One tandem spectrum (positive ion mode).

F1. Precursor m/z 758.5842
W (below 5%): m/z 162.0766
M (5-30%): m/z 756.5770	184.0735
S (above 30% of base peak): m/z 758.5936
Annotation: Formula candidates: C46H80NO7+ (score 0.22, explains 87%). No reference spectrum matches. Retention 10.7 min.

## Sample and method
Organism: Taonia atomaria
MS platform: LCMS q-Tof
Preparation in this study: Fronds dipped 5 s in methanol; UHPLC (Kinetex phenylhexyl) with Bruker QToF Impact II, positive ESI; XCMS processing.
Extract: methanol, 5 s dip
Material: algal surface extract
Dataset: Taonia atomaria surface metabolome 2017 monitoring
Repository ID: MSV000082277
